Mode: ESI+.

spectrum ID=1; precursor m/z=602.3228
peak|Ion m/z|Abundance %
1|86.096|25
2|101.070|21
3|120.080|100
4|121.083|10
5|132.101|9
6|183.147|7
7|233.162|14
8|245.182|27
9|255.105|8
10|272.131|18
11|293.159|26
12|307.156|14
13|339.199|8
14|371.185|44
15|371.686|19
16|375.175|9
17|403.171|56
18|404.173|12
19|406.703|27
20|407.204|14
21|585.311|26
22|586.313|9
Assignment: Small ions: 101.070 C4H9N2O+, 86.096 C5H12N+. Often a marker: 86.096 (leucine or isoleucine immonium); isomers are possible. Observed at 4.7 min.

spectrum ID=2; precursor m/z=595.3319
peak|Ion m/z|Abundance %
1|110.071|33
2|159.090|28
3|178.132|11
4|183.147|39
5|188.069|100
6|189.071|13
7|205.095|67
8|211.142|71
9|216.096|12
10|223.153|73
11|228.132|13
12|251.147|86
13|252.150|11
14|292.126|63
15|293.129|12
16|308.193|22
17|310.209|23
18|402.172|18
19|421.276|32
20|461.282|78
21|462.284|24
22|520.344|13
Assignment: Unknown. Observed at 4.6 min.

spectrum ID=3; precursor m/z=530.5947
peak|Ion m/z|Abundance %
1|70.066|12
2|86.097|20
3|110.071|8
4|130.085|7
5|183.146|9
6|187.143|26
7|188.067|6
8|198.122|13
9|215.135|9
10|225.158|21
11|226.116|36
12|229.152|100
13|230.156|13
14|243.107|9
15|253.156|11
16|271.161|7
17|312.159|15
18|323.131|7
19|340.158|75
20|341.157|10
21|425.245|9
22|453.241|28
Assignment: Small ions: 86.097 C5H12N+, 70.066 C4H8N+. Often a marker: 86.097 (leucine or isoleucine immonium); isomers are possible. Observed at 4.7 min.

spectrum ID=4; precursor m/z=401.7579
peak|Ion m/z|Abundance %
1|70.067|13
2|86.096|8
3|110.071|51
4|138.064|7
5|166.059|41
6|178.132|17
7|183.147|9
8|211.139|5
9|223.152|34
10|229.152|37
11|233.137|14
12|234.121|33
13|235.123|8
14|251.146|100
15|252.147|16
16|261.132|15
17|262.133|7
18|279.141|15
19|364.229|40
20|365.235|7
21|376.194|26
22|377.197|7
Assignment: Small ions: 86.096 C5H12N+, 70.067 C4H8N+. Observed at 4.6 min.

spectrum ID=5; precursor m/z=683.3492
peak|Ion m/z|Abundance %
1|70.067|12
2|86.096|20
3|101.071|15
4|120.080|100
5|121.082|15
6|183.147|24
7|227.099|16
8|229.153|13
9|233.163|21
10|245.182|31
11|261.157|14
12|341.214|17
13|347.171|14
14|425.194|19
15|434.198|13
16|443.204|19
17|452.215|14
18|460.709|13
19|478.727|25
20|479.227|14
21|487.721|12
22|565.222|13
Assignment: Small ions: 101.071 C4H9N2O+, 86.096 C5H12N+. Often a marker: 86.096 (leucine or isoleucine immonium); isomers are possible. Observed at 4.7 min.

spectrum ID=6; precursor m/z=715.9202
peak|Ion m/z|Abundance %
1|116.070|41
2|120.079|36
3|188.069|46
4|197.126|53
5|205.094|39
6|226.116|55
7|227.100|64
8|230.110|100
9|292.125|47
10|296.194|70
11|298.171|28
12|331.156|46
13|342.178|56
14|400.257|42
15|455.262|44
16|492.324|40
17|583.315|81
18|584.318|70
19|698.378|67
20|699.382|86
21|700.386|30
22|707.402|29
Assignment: Small ions: 116.070 C5H10NO2+. Observed at 4.7 min.

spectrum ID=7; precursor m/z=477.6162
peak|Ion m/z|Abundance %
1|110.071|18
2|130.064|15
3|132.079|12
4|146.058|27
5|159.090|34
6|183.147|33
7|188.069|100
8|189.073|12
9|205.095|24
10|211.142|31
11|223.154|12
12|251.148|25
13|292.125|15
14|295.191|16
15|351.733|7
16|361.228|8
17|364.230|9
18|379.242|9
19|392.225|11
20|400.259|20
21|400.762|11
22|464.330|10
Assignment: Not annotated. Observed at 4.7 min.

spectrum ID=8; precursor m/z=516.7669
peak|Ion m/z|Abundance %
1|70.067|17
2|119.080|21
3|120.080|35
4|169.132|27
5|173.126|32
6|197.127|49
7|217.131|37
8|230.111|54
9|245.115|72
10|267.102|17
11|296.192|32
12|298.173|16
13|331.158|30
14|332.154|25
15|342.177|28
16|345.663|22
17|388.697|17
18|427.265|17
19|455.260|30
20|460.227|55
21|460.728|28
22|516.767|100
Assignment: Small ions: 70.067 C4H8N+. Often a marker: 70.067 (proline immonium); isomers are possible. Observed at 4.7 min.

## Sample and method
Source given for the study: food metagenome
MS platform: maXis
Run details: extract: ethanol; food description: herbed goat cheese; method: C18 RP-UHPLC, positive mode LC-MS/MS, Bruker maXis Impact; material: Cheese_goat_soft_not_bloomy
Dataset: GFOP - Food - Plate22 grain complex
Keywords: Global FoodOmics, GFOP, grain, complex, metabolome, microbiome
